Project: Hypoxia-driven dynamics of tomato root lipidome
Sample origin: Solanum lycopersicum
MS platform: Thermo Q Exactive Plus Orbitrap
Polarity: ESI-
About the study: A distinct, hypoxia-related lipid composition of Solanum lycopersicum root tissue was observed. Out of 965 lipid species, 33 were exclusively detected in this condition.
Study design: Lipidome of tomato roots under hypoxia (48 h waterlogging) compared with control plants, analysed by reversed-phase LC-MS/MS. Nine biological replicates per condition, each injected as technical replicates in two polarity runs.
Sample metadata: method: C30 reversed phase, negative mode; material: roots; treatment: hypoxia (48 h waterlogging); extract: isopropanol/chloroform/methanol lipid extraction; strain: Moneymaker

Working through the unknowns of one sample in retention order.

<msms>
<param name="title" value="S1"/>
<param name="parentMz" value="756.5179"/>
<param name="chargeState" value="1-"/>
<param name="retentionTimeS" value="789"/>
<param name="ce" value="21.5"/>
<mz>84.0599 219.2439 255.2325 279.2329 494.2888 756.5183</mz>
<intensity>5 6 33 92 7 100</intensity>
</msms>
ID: Ion C41H75NO9P-, likely [M-H]- of C41H76NO9P; structure open. Class: Glycerophospholipids. Confidence 0.84.
Candidates for C41H76NO9P [M-H]-, with the chance of each: CCCCCC=CCC=CCCCCCCCC(=O)OC(COC(=O)CCCCCCCCCCCCCCC)COP(=O)(O)OCCNC(C)=O (in silico): 5% | CCCCCCC=CC=CCCCCCCCC(=O)OCC(COP(=O)(O)OCCNC(=O)CCCCCCCCCCCCCCC)OC(C)=O: 4% | CCCCCC=CCC=CCCCCCCCC(=O)OCC(COP(=O)(O)OCCNC(C)=O)OC(=O)CCCCCCCCCCCCCCC (in silico): 3% | CCCCCC=CCC=CCCCCCCCC(=O)OC(COC(C)=O)COP(=O)(O)OCCNC(=O)CCCCCCCCCCCCCCC: 3% | not listed: 85%
Peaks: 255.2325 = C16H31O2- | 279.2329 = C18H31O2- | 494.2888 = C23H45NO8P- | 756.5183 = C41H75NO9P- precursor

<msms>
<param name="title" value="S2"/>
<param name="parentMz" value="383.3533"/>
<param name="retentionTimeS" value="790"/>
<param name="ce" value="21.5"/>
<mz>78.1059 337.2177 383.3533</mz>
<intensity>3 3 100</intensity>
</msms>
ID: Best ion formula, uncertain: C24H47O3-. A better scan would help confirm this. The spectrum may be mixed.

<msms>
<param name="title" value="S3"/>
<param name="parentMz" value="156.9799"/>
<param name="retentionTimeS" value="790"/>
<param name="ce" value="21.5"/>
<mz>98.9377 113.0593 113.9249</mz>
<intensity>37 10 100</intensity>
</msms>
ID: Likely inorganic or metal-containing ion. Confidence 0.80.

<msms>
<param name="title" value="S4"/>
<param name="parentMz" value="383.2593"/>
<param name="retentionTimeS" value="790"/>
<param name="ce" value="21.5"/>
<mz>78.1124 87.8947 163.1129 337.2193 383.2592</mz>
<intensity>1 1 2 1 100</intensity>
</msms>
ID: Best ion formula, uncertain: C25H35O3-.

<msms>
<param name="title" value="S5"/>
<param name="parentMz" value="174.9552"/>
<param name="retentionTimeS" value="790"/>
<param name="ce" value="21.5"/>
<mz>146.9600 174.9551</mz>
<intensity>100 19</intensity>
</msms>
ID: Likely inorganic or metal-containing ion. Confidence 0.80.

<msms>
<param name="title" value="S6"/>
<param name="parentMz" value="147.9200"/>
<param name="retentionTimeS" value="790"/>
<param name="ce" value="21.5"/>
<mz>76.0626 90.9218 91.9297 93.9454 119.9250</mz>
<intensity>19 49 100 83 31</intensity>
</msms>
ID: Likely inorganic or metal-containing ion. Confidence 0.80.

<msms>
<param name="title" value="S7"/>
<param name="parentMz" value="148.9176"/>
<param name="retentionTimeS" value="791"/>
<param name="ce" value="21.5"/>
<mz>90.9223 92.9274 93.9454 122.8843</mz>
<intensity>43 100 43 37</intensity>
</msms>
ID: Likely inorganic or metal-containing ion. Confidence 0.65.

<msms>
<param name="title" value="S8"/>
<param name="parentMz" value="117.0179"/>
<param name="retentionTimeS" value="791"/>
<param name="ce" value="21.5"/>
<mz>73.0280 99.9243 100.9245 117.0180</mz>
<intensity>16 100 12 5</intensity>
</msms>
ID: Likely inorganic or metal-containing ion. Confidence 0.80. The spectrum may be mixed.

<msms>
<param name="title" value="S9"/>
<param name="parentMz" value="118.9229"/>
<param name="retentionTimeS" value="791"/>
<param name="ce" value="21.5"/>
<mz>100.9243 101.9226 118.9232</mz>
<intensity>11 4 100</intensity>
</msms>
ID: Likely inorganic or metal-containing ion. A better scan would help confirm this. Confidence 0.78. The spectrum may be mixed.

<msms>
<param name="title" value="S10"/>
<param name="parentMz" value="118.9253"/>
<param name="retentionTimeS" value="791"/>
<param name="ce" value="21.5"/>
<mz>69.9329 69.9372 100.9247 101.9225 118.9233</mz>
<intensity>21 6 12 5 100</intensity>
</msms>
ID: Likely inorganic or metal-containing ion. Confidence 0.80. The spectrum may be mixed.

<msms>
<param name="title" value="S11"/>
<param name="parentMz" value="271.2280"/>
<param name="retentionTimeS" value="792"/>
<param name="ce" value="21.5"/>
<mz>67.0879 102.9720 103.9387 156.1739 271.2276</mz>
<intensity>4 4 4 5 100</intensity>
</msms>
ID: Best ion formula, uncertain: C16H31O3-.

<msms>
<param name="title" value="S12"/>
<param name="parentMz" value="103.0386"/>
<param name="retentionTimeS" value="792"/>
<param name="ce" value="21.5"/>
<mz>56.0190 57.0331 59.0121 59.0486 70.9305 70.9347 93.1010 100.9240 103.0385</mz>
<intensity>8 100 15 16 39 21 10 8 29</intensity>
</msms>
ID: Mass differences fit CO2 to 59.0486, CH2O2 to 57.0331.

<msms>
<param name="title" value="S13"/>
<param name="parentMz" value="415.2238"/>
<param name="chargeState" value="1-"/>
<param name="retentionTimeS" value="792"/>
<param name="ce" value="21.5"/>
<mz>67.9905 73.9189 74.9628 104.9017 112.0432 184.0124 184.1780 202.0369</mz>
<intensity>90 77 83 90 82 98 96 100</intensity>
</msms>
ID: Best ion formula, uncertain: C23H31N2O5-. A better scan would help confirm this. Much of the strong signal is not assigned to this ion.

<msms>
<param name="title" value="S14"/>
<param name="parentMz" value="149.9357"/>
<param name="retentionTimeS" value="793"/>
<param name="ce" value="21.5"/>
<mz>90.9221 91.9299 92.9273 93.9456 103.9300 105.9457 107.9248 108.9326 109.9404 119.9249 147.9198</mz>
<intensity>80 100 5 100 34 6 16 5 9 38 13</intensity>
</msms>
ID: Likely inorganic or metal-containing ion. Confidence 0.80.

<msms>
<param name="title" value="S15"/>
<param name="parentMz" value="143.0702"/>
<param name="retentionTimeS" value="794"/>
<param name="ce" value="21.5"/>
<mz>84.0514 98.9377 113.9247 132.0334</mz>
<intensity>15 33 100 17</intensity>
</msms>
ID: Likely inorganic or metal-containing ion. A better scan would help confirm this. Confidence 0.78. The spectrum may be mixed.

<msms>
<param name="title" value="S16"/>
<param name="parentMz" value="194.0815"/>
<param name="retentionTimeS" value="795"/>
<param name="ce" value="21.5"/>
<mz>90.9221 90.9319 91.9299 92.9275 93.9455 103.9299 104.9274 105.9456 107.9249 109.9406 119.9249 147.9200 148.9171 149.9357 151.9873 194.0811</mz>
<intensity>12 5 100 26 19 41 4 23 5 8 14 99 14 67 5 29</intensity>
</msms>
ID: Likely inorganic or metal-containing ion. Confidence 0.80. The spectrum may be mixed.

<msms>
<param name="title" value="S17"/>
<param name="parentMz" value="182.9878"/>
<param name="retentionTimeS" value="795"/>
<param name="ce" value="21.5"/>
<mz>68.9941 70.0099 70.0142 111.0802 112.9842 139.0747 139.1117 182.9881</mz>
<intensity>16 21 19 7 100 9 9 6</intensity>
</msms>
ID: Likely inorganic or metal-containing ion. A better scan would help confirm this. Confidence 0.78.

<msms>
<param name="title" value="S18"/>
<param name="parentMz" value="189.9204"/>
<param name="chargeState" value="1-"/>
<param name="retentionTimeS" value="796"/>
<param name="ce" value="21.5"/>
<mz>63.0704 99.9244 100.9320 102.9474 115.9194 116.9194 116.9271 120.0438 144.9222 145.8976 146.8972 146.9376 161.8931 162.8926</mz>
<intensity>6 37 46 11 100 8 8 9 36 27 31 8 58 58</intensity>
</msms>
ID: Likely inorganic or metal-containing ion. Confidence 0.80.

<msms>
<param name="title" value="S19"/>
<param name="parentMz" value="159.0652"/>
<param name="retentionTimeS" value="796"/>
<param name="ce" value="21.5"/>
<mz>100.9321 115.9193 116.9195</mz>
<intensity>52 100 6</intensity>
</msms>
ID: Likely inorganic or metal-containing ion. Confidence 0.80. The spectrum may be mixed.
